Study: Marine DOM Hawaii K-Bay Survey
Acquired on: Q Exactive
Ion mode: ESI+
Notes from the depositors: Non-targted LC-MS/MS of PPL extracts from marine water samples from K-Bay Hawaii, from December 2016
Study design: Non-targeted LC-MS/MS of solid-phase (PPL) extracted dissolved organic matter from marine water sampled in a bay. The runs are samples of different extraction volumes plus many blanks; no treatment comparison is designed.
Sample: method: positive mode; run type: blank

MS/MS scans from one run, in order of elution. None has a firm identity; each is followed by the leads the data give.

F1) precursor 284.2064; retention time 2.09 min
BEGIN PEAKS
89.0598 (79) [C4H9O2+ loss of C8H21NO4];
103.0093 (4);
133.0858 (65) [C6H13O3+ loss of C6H17NO3];
134.0895 (4);
145.9696 (4);
177.1121 (5);
216.0993 (5);
222.8590 (4);
232.7329 (5);
239.1489 (100) [C10H23O6+ loss of C2H7N];
240.1533 (16);
248.9848 (5);
256.7847 (4)
END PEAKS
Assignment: [M+NH4]+ of C12H26O6; best candidate, uncertain: 3,6,9,12,15-Pentaoxaheptadecan-1-ol, CCOCCOCCOCCOCCOCCO. Confidence 0.54.
Structure candidates for C12H26O6 [M+NH4]+, most likely first: 3,6,9,12,15-Pentaoxaheptadecan-1-ol, CCOCCOCCOCCOCCOCCO: 0.54; not listed: 0.46

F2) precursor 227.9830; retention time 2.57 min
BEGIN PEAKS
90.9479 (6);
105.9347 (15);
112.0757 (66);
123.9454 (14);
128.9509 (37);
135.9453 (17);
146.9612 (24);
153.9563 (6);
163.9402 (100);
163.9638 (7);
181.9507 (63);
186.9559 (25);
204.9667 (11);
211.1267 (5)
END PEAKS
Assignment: Likely inorganic or metal-containing ion. Confidence 0.80.

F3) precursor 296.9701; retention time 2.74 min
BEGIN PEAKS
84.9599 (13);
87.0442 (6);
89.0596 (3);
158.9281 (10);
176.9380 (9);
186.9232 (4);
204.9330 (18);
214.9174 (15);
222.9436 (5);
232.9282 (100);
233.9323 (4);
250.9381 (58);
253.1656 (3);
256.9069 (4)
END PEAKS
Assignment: Likely inorganic or metal-containing ion. Confidence 0.80.

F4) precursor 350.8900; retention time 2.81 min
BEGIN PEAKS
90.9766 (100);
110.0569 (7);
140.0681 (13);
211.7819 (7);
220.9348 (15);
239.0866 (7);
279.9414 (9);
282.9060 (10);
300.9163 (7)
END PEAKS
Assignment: Likely inorganic or metal-containing ion. Confidence 0.80.

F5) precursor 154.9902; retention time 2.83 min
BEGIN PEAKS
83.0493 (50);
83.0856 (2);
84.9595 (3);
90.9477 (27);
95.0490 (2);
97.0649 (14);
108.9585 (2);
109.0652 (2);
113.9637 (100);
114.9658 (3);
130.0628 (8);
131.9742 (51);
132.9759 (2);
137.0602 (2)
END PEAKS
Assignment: Reads as iron adduct ion (FeC4H7N2O+). Confidence 0.92.

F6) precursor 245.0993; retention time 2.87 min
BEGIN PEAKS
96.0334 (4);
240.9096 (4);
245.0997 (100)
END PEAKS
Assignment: Best ion formula, uncertain: C9H18NaO6+. Another ion of the same compound would help confirm this.

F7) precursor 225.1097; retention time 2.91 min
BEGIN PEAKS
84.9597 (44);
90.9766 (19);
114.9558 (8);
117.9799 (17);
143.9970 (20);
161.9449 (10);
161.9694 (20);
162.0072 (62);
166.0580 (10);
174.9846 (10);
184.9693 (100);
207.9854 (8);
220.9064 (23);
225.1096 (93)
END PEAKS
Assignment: Best ion formula, uncertain: C10H18NaO4+. The call may need more than this one scan. Much of the strong signal is not assigned to this ion.

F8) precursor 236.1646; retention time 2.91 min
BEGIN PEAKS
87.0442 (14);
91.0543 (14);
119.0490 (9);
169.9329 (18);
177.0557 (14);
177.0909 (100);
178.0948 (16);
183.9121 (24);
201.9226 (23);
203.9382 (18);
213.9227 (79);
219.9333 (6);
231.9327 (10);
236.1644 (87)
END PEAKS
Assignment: Best ion formula, uncertain: C14H22NO2+.

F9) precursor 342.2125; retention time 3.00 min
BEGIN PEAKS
87.0441 (31) [C4H7O2+];
89.0598 (71) [C4H9O2+];
103.0389 (100) [C4H7O3+];
131.0702 (30) [C6H11O3+];
133.0860 (48) [C6H13O3+];
147.0650 (18) [C6H11O4+ loss of C8H21NO4];
175.0965 (23) [C8H15O4+ loss of C6H17NO4];
177.1116 (20) [C8H17O4+ loss of C6H15NO4];
191.0919 (9);
251.1493 (17) [C11H23O6+ loss of C3H9NO2];
269.1602 (11) [C11H25O7+ loss of C3H7NO];
279.1437 (11) [C12H23O7+ loss of C2H9NO];
297.1544 (91) [C12H25O8+ loss of C2H7N];
298.1566 (9)
END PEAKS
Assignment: [M+NH4]+ of C14H28O8; a weak lead is CCOC(=O)COCCOCCOCCOCCOCCO or something close to it. Confidence 0.51.
Structure candidates for C14H28O8 [M+NH4]+, most likely first: CCOC(=O)COCCOCCOCCOCCOCCO: 0.42; not listed: 0.58

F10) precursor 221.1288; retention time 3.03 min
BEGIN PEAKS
84.0808 (5) [C5H10N+ loss of C7H7NO2];
90.9766 (39);
91.0542 (11) [C7H7+ loss of C5H10N2O2];
119.0491 (31) [C8H7O+ loss of C4H10N2O];
135.0438 (9) [C8H7O2+ loss of C4H10N2];
152.1074 (14) [C9H14NO+ loss of C3H3NO];
163.0391 (23);
163.0753 (7) [C10H11O2+ loss of C2H6N2];
174.9849 (13);
178.1226 (31) [C11H16NO+ loss of HNCO];
180.1017 (5) [C10H14NO2+ loss of C2H3N];
198.0008 (6);
206.1051 (14) [C11H14N2O2+•];
221.1286 (100) [C12H17N2O2+ (precursor)]
END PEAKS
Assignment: Best ion formula, uncertain: C12H17N2O2+. Confidence 0.63.

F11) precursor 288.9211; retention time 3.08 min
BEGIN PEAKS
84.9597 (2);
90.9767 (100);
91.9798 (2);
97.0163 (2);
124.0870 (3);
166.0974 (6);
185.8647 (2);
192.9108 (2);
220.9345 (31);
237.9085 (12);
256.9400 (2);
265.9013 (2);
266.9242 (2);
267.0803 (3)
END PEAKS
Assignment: Likely inorganic or metal-containing ion. Confidence 0.80.

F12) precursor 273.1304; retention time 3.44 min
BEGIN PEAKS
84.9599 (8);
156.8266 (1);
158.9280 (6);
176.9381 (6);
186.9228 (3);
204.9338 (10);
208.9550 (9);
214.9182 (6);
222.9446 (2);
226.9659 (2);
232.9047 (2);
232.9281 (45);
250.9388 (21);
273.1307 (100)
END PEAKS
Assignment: Ion formula C11H22NaO6+; adduct and structure open. Another ion of the same compound would help confirm this.

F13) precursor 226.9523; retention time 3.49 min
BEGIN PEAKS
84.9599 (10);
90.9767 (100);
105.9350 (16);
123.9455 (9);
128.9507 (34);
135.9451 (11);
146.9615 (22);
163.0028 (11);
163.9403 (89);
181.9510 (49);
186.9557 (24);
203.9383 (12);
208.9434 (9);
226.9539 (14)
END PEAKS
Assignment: Likely inorganic or metal-containing ion. Confidence 0.80.

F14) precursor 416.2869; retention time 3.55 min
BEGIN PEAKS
89.0598 (100) [C4H9O2+];
103.0389 (6) [C4H7O3+];
117.0545 (6) [C5H9O3+];
133.0859 (93) [C6H13O3+];
134.0891 (8);
177.1124 (33) [C8H17O4+];
347.8586 (11);
371.2277 (47) [C16H35O9+ loss of C2H7N];
372.2319 (9);
385.0034 (6)
END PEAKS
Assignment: Likely formula C18H38O9 ([M+NH4]+, ion C18H42NO9+). Confidence 0.83.
Structure candidates for C18H38O9 [M+NH4]+, most likely first: 3,6,9,12,15,18,21,24-octaoxahexacosan-1-ol, CCOCCOCCOCCOCCOCCOCCOCCOCCO: 0.41; not listed: 0.59

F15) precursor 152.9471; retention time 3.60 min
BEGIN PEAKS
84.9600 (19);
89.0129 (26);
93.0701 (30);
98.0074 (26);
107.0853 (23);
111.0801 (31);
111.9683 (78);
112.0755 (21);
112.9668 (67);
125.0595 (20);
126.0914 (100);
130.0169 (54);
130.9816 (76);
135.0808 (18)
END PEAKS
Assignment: No formula scored well. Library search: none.
